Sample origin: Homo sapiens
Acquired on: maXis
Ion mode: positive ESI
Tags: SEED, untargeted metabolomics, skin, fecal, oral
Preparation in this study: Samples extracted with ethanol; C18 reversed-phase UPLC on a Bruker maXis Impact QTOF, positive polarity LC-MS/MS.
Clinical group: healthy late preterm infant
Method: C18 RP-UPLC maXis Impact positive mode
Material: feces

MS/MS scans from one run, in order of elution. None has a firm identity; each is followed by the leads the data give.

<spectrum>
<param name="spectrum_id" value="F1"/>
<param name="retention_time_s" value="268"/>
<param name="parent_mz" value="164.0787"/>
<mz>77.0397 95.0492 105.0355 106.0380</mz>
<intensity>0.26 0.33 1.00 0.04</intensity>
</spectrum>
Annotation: Ion formula C10H11O2+; adduct and structure open. The selected precursor is its M+1 isotope peak.

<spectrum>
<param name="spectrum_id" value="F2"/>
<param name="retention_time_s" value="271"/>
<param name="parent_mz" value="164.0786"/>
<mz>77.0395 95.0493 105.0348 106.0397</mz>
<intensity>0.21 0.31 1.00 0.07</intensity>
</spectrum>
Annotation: Ion formula C10H11O2+; adduct and structure open. The selected precursor is its M+1 isotope peak. Confidence 0.97.

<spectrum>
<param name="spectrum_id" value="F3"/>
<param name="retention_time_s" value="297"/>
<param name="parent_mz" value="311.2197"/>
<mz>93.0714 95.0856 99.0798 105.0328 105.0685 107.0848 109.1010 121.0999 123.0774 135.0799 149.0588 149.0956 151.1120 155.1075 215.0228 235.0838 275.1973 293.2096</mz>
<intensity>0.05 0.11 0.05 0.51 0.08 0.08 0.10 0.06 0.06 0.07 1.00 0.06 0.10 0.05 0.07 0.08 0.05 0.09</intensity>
<assignment>"C7H9+" "C7H11+" "C6H11O+" "C7H5O+" "C8H9+" "C8H11+" "C8H13+" "C9H13+" "" "C9H11O+" "C9H9O2+" "C10H13O+" "C10H15O+" "C9H15O2+" "" "" "C18H27O2+ (2 H2O lost)" "C18H29O3+ (H2O lost)"</assignment>
</spectrum>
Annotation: Best ion formula, uncertain: C18H31O4+. This scan alone may not settle the call. Confidence 0.89.

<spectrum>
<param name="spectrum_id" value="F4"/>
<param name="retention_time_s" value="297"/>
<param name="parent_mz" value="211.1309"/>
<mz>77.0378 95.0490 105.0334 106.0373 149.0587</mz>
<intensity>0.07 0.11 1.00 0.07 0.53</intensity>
<assignment>"C6H5+" "C6H7O+" "C7H5O+" "" "C9H9O2+ (C3H10O lost)"</assignment>
</spectrum>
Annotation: Best ion formula, uncertain: C12H19O3+. This scan alone may not settle the call. Confidence 0.85.

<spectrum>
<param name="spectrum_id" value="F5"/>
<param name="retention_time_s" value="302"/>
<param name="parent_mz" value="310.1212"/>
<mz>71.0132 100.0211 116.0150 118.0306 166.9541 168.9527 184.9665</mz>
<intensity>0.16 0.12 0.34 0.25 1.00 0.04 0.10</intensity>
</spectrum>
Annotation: Best ion formula, uncertain: C12H25NO4PS+.

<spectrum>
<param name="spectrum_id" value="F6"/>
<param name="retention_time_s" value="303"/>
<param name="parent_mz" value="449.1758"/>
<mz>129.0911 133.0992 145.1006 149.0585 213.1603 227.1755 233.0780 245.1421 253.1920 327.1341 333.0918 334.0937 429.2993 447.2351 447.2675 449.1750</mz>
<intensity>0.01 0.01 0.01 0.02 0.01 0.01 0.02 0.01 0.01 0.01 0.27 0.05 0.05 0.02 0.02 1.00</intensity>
<assignment>"C7H13O2+" "" "C11H13+" "" "" "" "" "" "" "" "C15H18NaO7+" "" "" "" "" "C21H30NaO9+ (precursor)"</assignment>
</spectrum>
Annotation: Best ion formula, uncertain: C21H30NaO9+. Confidence 0.73.

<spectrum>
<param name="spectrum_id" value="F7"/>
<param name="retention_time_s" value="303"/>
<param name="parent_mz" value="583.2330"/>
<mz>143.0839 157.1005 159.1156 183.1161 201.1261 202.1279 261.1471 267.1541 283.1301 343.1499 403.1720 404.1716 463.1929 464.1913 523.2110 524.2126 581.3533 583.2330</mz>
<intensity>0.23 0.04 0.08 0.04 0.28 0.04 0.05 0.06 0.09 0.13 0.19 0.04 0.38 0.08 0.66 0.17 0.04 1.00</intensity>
<assignment>"" "" "" "" "" "" "" "C13H24NaO4+" "" "C18H24NaO5+" "C20H28NaO7+" "" "" "" "C24H36NaO11+ (C2H4O2 lost)" "" "" "C26H40NaO13+ (precursor)"</assignment>
</spectrum>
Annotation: Best ion formula, uncertain: C26H40NaO13+. Confidence 0.58.

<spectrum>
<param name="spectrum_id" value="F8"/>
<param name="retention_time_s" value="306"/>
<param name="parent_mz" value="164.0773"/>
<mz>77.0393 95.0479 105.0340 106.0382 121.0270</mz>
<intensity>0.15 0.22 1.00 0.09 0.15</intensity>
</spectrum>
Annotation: Ion formula C10H11O2+; adduct and structure open. The selected precursor is its M+1 isotope peak. Confidence 0.94.

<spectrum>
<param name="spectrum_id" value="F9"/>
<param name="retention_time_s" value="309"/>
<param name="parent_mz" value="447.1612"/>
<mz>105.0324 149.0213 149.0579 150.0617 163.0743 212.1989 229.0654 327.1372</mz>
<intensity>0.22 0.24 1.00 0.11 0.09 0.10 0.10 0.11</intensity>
<assignment>"C7H5O+" "C8H5O3+" "C9H9O2+" "" "C10H11O2+" "" "C17H9O+" ""</assignment>
</spectrum>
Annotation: Best ion formula, uncertain: C23H27O9+. Likely class: Benzene and substituted derivatives. Confidence 0.90.
Candidates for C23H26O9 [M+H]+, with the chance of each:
  O=C(OCCOCCOCCOCCOC(=O)c1ccccc1C(=O)O)c1ccccc1 (in silico): 0.13
  O=C(OCCOCCOC(=O)c1ccccc1C(=O)OCCOCCO)c1ccccc1 (in silico): 0.06
  something else: 0.81

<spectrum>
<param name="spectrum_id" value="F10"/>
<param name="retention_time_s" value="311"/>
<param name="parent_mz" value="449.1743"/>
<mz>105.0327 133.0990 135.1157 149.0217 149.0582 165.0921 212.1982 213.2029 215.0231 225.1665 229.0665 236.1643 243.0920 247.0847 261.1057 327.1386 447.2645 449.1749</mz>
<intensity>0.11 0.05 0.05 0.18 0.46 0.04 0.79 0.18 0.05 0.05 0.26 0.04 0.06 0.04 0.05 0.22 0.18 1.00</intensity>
<assignment>"" "" "" "" "" "C10H13O2+" "" "" "" "" "" "" "" "" "" "C14H24NaO7+" "" "C21H30NaO9+ (precursor)"</assignment>
</spectrum>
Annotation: Best ion formula, uncertain: C21H30NaO9+. This scan alone may not settle the call. Confidence 0.55.

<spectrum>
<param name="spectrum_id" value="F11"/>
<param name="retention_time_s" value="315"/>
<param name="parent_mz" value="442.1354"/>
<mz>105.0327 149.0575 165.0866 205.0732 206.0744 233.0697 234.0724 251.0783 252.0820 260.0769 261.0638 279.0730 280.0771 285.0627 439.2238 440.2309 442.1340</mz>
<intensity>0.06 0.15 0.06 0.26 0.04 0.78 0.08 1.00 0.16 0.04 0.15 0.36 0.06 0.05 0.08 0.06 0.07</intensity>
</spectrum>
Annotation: No annotation.

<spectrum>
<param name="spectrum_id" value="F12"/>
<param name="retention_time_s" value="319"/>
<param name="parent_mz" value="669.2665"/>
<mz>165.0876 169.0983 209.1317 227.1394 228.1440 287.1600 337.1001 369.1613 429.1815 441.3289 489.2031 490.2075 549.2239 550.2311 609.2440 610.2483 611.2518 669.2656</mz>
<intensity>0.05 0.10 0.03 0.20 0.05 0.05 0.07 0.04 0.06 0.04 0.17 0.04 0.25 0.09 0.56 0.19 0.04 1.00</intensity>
<assignment>"C8H14NaO2+" "" "" "C14H20NaO+" "" "C16H24NaO3+" "" "" "" "" "" "" "C26H38NaO11+" "" "C28H42NaO13+ (C2H4O2 lost)" "" "" "C30H46NaO15+ (precursor)"</assignment>
</spectrum>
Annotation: Best ion formula, uncertain: C30H46NaO15+. This scan alone may not settle the call. Confidence 0.64.

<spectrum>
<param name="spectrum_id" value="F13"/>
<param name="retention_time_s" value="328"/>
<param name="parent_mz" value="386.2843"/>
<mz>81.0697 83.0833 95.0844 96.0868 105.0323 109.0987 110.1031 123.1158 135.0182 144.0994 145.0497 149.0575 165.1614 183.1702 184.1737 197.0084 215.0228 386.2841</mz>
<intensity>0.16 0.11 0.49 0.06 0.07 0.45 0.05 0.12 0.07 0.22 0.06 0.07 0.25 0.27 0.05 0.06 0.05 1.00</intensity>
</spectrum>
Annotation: No confident match or formula.

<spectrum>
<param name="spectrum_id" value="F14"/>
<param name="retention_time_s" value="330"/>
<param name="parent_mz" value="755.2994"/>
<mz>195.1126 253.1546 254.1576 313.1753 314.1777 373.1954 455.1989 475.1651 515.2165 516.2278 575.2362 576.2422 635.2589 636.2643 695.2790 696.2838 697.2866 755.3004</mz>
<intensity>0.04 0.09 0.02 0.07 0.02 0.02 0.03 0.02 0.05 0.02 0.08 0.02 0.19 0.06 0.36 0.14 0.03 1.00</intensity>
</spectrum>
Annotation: Precursor loses C2H4O2 to 695.2790, C6H12O6 to 575.2362.

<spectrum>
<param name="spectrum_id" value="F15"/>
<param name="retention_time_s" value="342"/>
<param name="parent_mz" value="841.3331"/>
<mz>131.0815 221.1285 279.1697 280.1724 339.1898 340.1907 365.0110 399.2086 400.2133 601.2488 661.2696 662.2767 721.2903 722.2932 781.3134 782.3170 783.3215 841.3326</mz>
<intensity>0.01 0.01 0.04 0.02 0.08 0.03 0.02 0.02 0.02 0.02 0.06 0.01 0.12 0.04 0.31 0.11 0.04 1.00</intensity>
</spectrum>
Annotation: Precursor loses C2H4O2 to 781.3134, C6H12O6 to 661.2696.

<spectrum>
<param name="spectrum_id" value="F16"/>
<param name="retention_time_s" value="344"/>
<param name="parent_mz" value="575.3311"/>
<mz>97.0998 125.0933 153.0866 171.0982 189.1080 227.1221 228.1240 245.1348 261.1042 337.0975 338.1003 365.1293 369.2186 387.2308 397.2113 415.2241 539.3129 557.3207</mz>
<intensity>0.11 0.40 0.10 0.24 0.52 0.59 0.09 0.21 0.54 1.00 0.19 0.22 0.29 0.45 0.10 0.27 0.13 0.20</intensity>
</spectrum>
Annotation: Precursor loses H2O to 557.3207, 2 H2O to 539.3129. Small ions: 97.0998 C7H13+.

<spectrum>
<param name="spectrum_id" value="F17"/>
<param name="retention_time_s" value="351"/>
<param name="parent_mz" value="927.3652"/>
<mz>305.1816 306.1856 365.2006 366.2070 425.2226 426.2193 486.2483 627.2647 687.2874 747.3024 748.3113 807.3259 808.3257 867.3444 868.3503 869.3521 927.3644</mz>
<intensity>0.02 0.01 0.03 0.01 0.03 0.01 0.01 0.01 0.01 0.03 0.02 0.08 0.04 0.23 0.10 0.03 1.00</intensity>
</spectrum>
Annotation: Precursor loses C2H4O2 to 867.3444, C6H12O6 to 747.3024.

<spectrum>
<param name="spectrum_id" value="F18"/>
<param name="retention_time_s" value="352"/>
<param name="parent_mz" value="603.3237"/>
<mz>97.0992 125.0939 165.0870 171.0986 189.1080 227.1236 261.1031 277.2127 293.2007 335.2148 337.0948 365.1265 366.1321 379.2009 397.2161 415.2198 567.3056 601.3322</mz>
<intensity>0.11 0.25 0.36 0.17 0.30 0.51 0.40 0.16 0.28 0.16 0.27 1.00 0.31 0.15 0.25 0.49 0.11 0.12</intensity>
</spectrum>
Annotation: Precursor loses 2 H2O to 567.3056. Small ions: 97.0992 C7H13+.

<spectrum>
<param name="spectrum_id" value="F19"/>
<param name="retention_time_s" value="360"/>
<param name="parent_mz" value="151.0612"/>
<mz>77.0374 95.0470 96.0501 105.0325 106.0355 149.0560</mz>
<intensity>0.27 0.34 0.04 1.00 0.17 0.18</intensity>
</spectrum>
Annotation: C6H7N4O+; most likely C6H6N4O as [M+H]+. No structure assigned. This scan alone may not settle the call. Confidence 0.84.

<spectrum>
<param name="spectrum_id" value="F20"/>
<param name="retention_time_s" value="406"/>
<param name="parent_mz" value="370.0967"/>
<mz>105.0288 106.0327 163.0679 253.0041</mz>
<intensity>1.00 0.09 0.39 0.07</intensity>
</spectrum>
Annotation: Unassigned.

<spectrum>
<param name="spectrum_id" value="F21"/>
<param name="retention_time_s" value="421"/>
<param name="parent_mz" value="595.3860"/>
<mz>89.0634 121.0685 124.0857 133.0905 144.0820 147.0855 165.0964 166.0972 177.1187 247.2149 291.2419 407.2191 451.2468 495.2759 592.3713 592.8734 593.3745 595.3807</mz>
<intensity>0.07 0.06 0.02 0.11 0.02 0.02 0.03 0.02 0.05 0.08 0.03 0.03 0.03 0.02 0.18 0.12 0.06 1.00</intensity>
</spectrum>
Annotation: Best ion formula, uncertain: C31H56NaO9+. This scan alone may not settle the call.

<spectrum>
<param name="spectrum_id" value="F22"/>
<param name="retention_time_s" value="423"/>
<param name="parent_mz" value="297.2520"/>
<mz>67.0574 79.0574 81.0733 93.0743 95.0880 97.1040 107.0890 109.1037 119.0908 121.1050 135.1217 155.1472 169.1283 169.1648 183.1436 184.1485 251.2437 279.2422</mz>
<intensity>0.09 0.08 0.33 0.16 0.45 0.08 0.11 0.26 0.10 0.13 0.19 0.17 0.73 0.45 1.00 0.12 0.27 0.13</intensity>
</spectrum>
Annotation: Precursor loses H2O to 279.2422, CH2O2 to 251.2437.

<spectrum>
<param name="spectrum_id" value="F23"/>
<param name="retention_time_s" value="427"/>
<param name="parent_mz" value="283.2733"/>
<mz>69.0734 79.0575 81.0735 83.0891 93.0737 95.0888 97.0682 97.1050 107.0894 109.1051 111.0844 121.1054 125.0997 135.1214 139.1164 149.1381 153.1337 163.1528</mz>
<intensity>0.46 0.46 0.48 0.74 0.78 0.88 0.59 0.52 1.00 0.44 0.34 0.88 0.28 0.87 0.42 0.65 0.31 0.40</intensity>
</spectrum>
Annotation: Not annotated.

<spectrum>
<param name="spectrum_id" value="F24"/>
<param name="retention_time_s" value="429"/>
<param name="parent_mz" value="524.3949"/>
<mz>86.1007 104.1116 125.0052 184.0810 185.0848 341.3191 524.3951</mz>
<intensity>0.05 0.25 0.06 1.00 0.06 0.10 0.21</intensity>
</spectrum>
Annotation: Candidate ion formulas, none certain: C34H54NOS+ (61% of fragment height).

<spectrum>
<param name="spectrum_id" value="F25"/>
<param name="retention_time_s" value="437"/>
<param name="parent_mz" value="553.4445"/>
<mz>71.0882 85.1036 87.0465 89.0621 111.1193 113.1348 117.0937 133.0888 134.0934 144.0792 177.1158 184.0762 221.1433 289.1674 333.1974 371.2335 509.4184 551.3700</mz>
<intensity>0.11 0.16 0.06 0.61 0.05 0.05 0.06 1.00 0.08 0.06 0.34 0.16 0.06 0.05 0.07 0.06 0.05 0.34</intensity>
<assignment>"" "" "" "" "" "" "" "" "" "C10H10N+" "" "C12H10NO+" "" "" "" "" "C26H57N2O7+ (C2H4O lost)" ""</assignment>
</spectrum>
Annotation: Best ion formula, uncertain: C28H61N2O8+. Another ion of the same compound would help confirm this. Confidence 0.88.
